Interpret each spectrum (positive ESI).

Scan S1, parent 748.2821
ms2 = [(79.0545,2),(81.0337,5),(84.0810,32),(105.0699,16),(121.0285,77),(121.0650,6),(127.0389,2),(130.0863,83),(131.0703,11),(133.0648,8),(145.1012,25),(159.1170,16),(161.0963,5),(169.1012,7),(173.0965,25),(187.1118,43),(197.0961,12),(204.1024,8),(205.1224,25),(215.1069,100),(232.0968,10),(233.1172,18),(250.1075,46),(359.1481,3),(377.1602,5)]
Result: Candidate ion formulas, none certain: C36H46NO16+ 0.70. Under C36H46NO16+: peaks explained: 377.1602 C20H25O7+, 250.1075 C13H16NO4+, 233.1172 C14H17O3+, 232.0968 C13H14NO3+, 215.1069 C14H15O2+, 205.1224 C13H17O2+, 204.1024 C12H14NO2+, 197.0961 C14H13O+, 187.1118 C13H15O+, 173.0965 C12H13O+, 169.1012 C13H13+, 161.0963 C11H13O+, 159.1170 C12H15+, 145.1012 C11H13+, 133.0648 C9H9O+, 131.0703 C6H11O3+, 121.0650 C8H9O+, 121.0285 C7H5O2+, 105.0699 C8H9+, 81.0337 C5H5O+. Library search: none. Retention time: 3.6 min.

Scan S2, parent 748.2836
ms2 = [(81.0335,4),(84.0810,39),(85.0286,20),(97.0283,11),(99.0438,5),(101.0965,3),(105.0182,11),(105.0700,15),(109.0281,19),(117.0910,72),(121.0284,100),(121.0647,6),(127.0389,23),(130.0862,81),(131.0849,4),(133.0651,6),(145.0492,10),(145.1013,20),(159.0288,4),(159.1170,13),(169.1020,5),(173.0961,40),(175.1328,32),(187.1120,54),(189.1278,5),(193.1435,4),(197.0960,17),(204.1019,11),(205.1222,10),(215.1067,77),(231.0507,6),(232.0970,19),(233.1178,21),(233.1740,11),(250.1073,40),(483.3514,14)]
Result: Small ions: 159.1170 C12H15+, 145.1013 C11H13+, 130.0862 C6H12NO2+, 127.0389 C6H7O3+, 121.0647 C8H9O+, 117.0910 C6H13O2+, 105.0700 C8H9+, 105.0182 C3H5O4+, 99.0438 C5H7O2+, 97.0283 C5H5O2+, 85.0286 C4H5O2+, 84.0810 C5H10N+. Candidate ion formulas, none certain: C36H46NO16+ 0.23. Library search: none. Retention time: 3.5 min.

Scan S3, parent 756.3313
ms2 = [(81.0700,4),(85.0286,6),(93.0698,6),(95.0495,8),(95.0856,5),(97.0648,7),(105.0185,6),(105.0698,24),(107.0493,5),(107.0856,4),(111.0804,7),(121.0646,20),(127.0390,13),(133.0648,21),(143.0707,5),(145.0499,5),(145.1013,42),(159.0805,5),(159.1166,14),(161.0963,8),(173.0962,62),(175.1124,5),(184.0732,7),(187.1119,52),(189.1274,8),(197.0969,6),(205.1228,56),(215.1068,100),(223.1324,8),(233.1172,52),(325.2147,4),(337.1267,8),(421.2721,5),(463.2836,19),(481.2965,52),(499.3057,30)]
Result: Small ions: 159.1166 C12H15+, 145.1013 C11H13+, 143.0707 C7H11O3+, 127.0390 C6H7O3+, 121.0646 C8H9O+, 111.0804 C7H11O+, 107.0493 C7H7O+, 105.0698 C8H9+, 105.0185 C3H5O4+, 97.0648 C6H9O+, 95.0856 C7H11+, 95.0495 C6H7O+, 93.0698 C7H9+, 85.0286 C4H5O2+. Candidate ion formulas, none certain: C36H51N3NaO13+ 0.08. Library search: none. Retention time: 3.4 min.

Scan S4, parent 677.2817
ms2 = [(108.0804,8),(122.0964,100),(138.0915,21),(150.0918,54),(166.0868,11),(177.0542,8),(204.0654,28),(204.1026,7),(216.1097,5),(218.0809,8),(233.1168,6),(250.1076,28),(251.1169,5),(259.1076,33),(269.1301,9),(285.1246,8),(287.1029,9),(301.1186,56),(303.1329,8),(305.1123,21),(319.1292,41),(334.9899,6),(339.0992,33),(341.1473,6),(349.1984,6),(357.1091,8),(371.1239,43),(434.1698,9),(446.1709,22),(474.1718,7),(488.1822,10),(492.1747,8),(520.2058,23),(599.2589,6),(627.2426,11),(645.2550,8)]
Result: Ion formula probably C35H41N4O10+. A better scan would help confirm this. Retention time: 3.6 min.
Peaks: 108.0804 C7H10N+ | 122.0964 C8H12N+ | 138.0915 C8H12NO+ | 150.0918 C9H12NO+ | 166.0868 C9H12NO2+ | 177.0542 C10H9O3+ | 204.0654 C11H10NO3+ | 204.1026 C12H14NO2+ | 218.0809 C12H12NO3+ | 233.1168 C14H17O3+ | 250.1076 C13H16NO4+ | 259.1076 C14H15N2O3+ | 285.1246 C16H17N2O3+ | 287.1029 C15H15N2O4+ | 301.1186 C16H17N2O4+ | 305.1123 C15H17N2O5+ | 319.1292 C16H19N2O5+ | 339.0992 C21H13N3O2+• | 349.1984 C15H29N2O7+ | 357.1091 C18H17N2O6+ | 371.1239 C19H19N2O6+ | 434.1698 C24H24N3O5+ | 446.1709 C25H24N3O5+ | 488.1822 C27H26N3O6+ | 520.2058 C25H32N2O10+• | 599.2589 C31H39N2O10+ loss of C4H2N2 | 645.2550 C34H37N4O9+ loss of CH4O

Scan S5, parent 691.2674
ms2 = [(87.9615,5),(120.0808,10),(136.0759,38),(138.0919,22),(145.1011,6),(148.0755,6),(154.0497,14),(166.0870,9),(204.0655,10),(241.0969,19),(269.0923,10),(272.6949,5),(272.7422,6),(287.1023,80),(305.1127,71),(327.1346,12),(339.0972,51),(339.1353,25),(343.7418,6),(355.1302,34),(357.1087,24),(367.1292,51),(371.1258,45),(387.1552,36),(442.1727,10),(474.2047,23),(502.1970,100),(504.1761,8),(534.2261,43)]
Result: Small ions: 166.0870 C9H12NO2+, 154.0497 C7H8NO3+, 145.1011 C11H13+, 138.0919 C8H12NO+, 136.0759 C8H10NO+, 120.0808 C8H10N+. Formula: undetermined. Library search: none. Retention time: 3.6 min.

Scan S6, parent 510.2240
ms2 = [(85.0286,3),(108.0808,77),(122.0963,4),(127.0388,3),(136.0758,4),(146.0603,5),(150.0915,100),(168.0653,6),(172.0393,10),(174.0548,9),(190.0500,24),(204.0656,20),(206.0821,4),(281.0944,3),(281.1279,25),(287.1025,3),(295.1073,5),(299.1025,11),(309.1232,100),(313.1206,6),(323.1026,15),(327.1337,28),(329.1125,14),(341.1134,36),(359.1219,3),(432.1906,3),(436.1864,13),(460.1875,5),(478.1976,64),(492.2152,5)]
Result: Ion formula probably C27H32N3O7+. Retention time: 3.6 min.
Peaks: 108.0808 C7H10N+ | 122.0963 C8H12N+ | 136.0758 C8H10NO+ | 146.0603 C9H8NO+ | 150.0915 C9H12NO+ | 168.0653 C8H10NO3+ | 172.0393 C10H6NO2+ | 174.0548 C10H8NO2+ | 190.0500 C10H8NO3+ | 204.0656 C11H10NO3+ | 206.0821 C11H12NO3+ | 281.1279 C17H17N2O2+ | 295.1073 C17H15N2O3+ | 299.1025 C16H15N2O4+ | 309.1232 C18H17N2O3+ | 323.1026 C18H15N2O4+ | 327.1337 C18H19N2O4+ | 329.1125 C17H17N2O5+ | 341.1134 C18H17N2O5+ | 436.1864 C24H26N3O5+ loss of C3H6O2 | 460.1875 C26H26N3O5+ loss of CH6O2 | 478.1976 C26H28N3O6+ loss of CH4O | 492.2152 C27H30N3O6+ loss of H2O

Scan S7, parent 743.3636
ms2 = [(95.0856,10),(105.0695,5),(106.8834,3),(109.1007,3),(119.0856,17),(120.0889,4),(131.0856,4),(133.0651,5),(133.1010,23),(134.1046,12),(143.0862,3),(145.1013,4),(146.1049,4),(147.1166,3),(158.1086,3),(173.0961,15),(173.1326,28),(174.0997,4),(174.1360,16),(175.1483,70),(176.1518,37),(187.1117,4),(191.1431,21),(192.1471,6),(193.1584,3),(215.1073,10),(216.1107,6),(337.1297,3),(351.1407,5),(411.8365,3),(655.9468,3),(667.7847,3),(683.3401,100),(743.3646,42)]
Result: Tentatively Cucurbitacin B 2-O-beta-D-glucoside, CC(=O)OC(C)(C)C=CC(=O)C(C)(O)C1C(O)CC2(C)C3CC=C4C(CC(OC5OC(CO)C(O)C(O)C5O)C(=O)C4(C)C)C3(C)C(=O)CC12C or a related isomer (C38H56O13, [M+Na]+). Likely class: Steroids and steroid derivatives. A better scan would help confirm this. Retention time: 3.5 min.
Peaks: 95.0856 C7H11+ | 105.0695 C8H9+ | 119.0856 C9H11+ | 133.0651 C9H9O+ | 133.1010 C10H13+ | 145.1013 C11H13+ | 173.0961 C12H13O+ | 173.1326 C13H17+ | 175.1483 C13H19+ | 187.1117 C13H15O+ | 191.1431 C13H19O+ | 215.1073 C14H15O2+ | 351.1407 C16H24NaO7+ | 683.3401 C36H52NaO11+ loss of C2H4O2 | 743.3646 C38H56NaO13+ precursor
Chance of each structure for C38H56O13 [M+Na]+: 22% Cucurbitacin B 2-O-beta-D-glucoside, CC(=O)OC(C)(C)C=CC(=O)C(C)(O)C1C(O)CC2(C)C3CC=C4C(CC(OC5OC(CO)C(O)C(O)C5O)C(=O)C4(C)C)C3(C)C(=O)CC12C | 4% CC(=O)OC(C)(C)C=CC(=O)C(C)(O)C1C(O)CC2(C)C3CC=C4C(CC5OC6OC(CO)C(O)C(O)C6OC5(O)C4(C)C)C3(C)C(=O)CC12C | 74% something else

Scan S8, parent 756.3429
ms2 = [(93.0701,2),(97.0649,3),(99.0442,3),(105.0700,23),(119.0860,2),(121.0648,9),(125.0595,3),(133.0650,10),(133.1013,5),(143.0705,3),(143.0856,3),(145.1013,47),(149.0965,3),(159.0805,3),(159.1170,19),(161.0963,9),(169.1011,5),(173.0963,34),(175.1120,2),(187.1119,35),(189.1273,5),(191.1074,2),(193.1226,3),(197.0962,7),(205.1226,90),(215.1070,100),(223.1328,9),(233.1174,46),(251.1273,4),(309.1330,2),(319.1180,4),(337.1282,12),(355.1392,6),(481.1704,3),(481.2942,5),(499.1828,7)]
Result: Ion formula probably C36H54NO16+. Retention time: 3.5 min.
Peaks: 105.0700 C8H9+ | 121.0648 C8H9O+ | 133.0650 C9H9O+ | 133.1013 C10H13+ | 145.1013 C11H13+ | 159.1170 C12H15+ | 161.0963 C11H13O+ | 169.1011 C13H13+ | 173.0963 C12H13O+ | 187.1119 C13H15O+ | 189.1273 C13H17O+ | 197.0962 C14H13O+ | 205.1226 C13H17O2+ | 215.1070 C14H15O2+ | 223.1328 C13H19O3+ | 233.1174 C14H17O3+ | 251.1273 C14H19O4+ | 319.1180 C17H19O6+ | 337.1282 C17H21O7+ | 355.1392 C17H23O8+ | 481.2942 C30H41O5+ | 499.1828 C23H31O12+

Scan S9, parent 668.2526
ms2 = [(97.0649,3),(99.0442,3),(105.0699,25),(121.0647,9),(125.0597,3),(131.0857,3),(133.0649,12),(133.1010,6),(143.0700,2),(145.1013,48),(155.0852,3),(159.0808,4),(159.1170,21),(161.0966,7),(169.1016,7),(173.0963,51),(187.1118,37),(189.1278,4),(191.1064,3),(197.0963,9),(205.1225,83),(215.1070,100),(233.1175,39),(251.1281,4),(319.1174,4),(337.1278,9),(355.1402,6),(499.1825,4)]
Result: C31H42NO15+; most likely C31H38O15 as [M+NH4]+. No structure assigned. Retention time: 3.5 min.
Peaks: 105.0699 C8H9+ | 121.0647 C8H9O+ | 133.0649 C9H9O+ | 133.1010 C10H13+ | 145.1013 C11H13+ | 159.1170 C12H15+ | 161.0966 C11H13O+ | 169.1016 C13H13+ | 173.0963 C12H13O+ | 187.1118 C13H15O+ | 197.0963 C14H13O+ | 205.1225 C13H17O2+ | 215.1070 C14H15O2+ | 233.1175 C14H17O3+ | 319.1174 C17H19O6+ | 337.1278 C17H21O7+ | 355.1402 C17H23O8+ | 499.1825 C23H31O12+

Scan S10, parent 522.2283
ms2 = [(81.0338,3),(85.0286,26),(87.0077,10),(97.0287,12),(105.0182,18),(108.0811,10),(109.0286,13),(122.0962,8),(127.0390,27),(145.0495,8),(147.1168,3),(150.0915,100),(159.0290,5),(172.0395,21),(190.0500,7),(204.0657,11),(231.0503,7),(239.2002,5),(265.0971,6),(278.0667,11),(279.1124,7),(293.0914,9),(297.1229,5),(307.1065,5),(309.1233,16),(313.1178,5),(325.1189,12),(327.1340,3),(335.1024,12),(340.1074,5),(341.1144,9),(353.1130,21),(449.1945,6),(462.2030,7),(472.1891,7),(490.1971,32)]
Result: Small ions: 159.0290 C6H7O5+, 150.0915 C9H12NO+, 127.0390 C6H7O3+, 122.0962 C8H12N+, 109.0286 C6H5O2+, 108.0811 C7H10N+, 105.0182 C3H5O4+, 97.0287 C5H5O2+, 87.0077 C3H3O3+, 85.0286 C4H5O2+. Formula: undetermined. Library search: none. Retention time: 3.5 min.

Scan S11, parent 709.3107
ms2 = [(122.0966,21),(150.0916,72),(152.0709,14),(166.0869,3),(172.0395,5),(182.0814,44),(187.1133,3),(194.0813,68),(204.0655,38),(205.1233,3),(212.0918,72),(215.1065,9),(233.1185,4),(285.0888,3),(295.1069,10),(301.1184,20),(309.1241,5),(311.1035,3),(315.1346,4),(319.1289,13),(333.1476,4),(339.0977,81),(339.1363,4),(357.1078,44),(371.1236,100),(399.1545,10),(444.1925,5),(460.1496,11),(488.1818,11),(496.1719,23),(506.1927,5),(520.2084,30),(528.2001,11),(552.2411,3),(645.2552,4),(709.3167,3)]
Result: Small ions: 152.0709 C8H10NO2+, 150.0916 C9H12NO+, 122.0966 C8H12N+. Formula: undetermined. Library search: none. Retention time: 3.5 min.

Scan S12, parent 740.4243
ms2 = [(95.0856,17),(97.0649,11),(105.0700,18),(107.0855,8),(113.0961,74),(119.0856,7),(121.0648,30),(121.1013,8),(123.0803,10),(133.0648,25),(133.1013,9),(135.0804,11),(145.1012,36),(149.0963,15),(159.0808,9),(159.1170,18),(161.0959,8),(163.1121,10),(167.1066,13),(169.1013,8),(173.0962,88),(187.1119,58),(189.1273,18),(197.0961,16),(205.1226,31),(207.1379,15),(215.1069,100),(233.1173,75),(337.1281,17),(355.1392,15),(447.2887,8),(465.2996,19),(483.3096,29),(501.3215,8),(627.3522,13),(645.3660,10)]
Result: Likely Arvenin II, CC(=O)OC(C)(C)CCC(=O)C(C)(O)C1C(O)CC2(C)C3CC=C4C(CC(OC5OC(CO)C(O)C(O)C5O)C(=O)C4(C)C)C3(C)C(=O)CC12C or a close isomer (C38H58O13, [M+NH4]+). Retention time: 3.5 min.
Peaks: 95.0856 C7H11+ | 97.0649 C6H9O+ | 105.0700 C8H9+ | 107.0855 C8H11+ | 113.0961 C7H13O+ | 119.0856 C9H11+ | 121.0648 C8H9O+ | 121.1013 C9H13+ | 123.0803 C8H11O+ | 133.0648 C9H9O+ | 133.1013 C10H13+ | 135.0804 C9H11O+ | 145.1012 C11H13+ | 149.0963 C10H13O+ | 159.0808 C11H11O+ | 159.1170 C12H15+ | 161.0959 C11H13O+ | 163.1121 C11H15O+ | 167.1066 C10H15O2+ | 169.1013 C13H13+ | 173.0962 C12H13O+ | 187.1119 C13H15O+ | 189.1273 C13H17O+ | 197.0961 C14H13O+ | 205.1226 C13H17O2+ | 207.1379 C13H19O2+ | 215.1069 C14H15O2+ | 233.1173 C14H17O3+ | 337.1281 C17H21O7+ | 355.1392 C17H23O8+ | 483.3096 C30H43O5+ | 501.3215 C30H45O6+ | 627.3522 C36H51O9+ | 645.3660 C36H53O10+ loss of C2H9NO3

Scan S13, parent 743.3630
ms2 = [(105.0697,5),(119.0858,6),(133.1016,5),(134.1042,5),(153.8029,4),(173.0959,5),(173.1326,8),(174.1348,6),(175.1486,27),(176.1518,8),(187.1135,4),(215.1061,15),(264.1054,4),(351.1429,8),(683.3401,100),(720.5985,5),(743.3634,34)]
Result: Tentatively Cucurbitacin B 2-O-beta-D-glucoside, CC(=O)OC(C)(C)C=CC(=O)C(C)(O)C1C(O)CC2(C)C3CC=C4C(CC(OC5OC(CO)C(O)C(O)C5O)C(=O)C4(C)C)C3(C)C(=O)CC12C or a related isomer (C38H56O13, [M+Na]+). A better scan would help confirm this. Retention time: 3.6 min.
Peaks: 105.0697 C8H9+ | 119.0858 C9H11+ | 133.1016 C10H13+ | 173.0959 C12H13O+ | 173.1326 C13H17+ | 175.1486 C13H19+ | 215.1061 C14H15O2+ | 683.3401 C36H52NaO11+ loss of C2H4O2 | 743.3634 C38H56NaO13+ precursor
Chance of each structure for C38H56O13 [M+Na]+: 33% Cucurbitacin B 2-O-beta-D-glucoside, CC(=O)OC(C)(C)C=CC(=O)C(C)(O)C1C(O)CC2(C)C3CC=C4C(CC(OC5OC(CO)C(O)C(O)C5O)C(=O)C4(C)C)C3(C)C(=O)CC12C | 6% CC(=O)OC(C)(C)C=CC(=O)C(C)(O)C1C(O)CC2(C)C3CC=C4C(CC5OC6OC(CO)C(O)C(O)C6OC5(O)C4(C)C)C3(C)C(=O)CC12C | 5% 25-Acetylbryoamarid, CC(=O)OC(C)(C)CCC(=O)C(C)(O)C1C(O)CC2(C)C3CC=C4C(C=C(OC5OC(CO)C(O)C(O)C5O)C(=O)C4(C)C)C3(C)C(=O)CC12C | 56% something else

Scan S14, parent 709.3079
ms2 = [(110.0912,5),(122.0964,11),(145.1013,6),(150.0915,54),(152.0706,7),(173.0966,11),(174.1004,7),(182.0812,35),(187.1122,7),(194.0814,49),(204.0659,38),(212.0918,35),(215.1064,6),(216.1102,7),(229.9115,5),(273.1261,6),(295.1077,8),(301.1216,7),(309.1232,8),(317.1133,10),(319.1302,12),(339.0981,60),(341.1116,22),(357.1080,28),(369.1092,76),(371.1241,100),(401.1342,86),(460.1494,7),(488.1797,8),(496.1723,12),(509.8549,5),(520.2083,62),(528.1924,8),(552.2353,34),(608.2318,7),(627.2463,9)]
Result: Small ions: 152.0706 C8H10NO2+, 150.0915 C9H12NO+, 145.1013 C11H13+, 122.0964 C8H12N+. Formula: undetermined. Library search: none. Retention time: 3.5 min.

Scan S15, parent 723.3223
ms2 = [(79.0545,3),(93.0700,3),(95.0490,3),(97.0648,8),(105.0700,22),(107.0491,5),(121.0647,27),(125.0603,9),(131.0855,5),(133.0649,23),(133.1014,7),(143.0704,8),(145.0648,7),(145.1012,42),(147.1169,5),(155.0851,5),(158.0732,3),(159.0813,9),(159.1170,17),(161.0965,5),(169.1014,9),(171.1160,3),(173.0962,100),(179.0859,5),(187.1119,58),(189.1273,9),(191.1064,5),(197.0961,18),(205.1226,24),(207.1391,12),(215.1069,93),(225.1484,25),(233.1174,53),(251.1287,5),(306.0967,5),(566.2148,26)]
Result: Small ions: 169.1014 C13H13+, 159.1170 C12H15+, 155.0851 C12H11+, 147.1169 C11H15+, 145.1012 C11H13+, 143.0704 C7H11O3+, 133.1014 C10H13+, 125.0603 C7H9O2+, 121.0647 C8H9O+, 107.0491 C7H7O+, 105.0700 C8H9+, 97.0648 C6H9O+. Formula: undetermined. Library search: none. Retention time: 3.6 min.

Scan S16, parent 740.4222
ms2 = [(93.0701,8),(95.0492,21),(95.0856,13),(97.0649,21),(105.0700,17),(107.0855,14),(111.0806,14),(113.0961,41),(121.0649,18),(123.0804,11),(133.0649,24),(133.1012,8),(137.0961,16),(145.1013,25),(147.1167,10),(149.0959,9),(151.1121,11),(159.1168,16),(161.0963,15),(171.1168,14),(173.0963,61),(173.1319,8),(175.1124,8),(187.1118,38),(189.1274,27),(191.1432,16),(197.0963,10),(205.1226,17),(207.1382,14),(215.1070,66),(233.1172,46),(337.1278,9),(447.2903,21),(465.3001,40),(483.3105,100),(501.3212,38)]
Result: Likely Arvenin II, CC(=O)OC(C)(C)CCC(=O)C(C)(O)C1C(O)CC2(C)C3CC=C4C(CC(OC5OC(CO)C(O)C(O)C5O)C(=O)C4(C)C)C3(C)C(=O)CC12C or a close isomer (C38H58O13, [M+NH4]+). Likely class: Steroids and steroid derivatives. Retention time: 3.6 min.
Peaks: 93.0701 C7H9+ | 95.0492 C6H7O+ | 95.0856 C7H11+ | 97.0649 C6H9O+ | 105.0700 C8H9+ | 107.0855 C8H11+ | 111.0806 C7H11O+ | 113.0961 C7H13O+ | 121.0649 C8H9O+ | 123.0804 C8H11O+ | 133.0649 C9H9O+ | 133.1012 C10H13+ | 137.0961 C9H13O+ | 145.1013 C11H13+ | 147.1167 C11H15+ | 149.0959 C10H13O+ | 151.1121 C10H15O+ | 159.1168 C12H15+ | 161.0963 C11H13O+ | 171.1168 C13H15+ | 173.0963 C12H13O+ | 173.1319 C13H17+ | 175.1124 C12H15O+ | 187.1118 C13H15O+ | 189.1274 C13H17O+ | 191.1432 C13H19O+ | 197.0963 C14H13O+ | 205.1226 C13H17O2+ | 207.1382 C13H19O2+ | 215.1070 C14H15O2+ | 233.1172 C14H17O3+ | 337.1278 C17H21O7+ | 483.3105 C30H43O5+ | 501.3212 C30H45O6+

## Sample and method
Source: Cucumis melo
MS platform: Q Exactive
Sample metadata: material: leaf 6; treatment: Pseudomonas 1606 and 3610 together
Dataset: bacterized plants
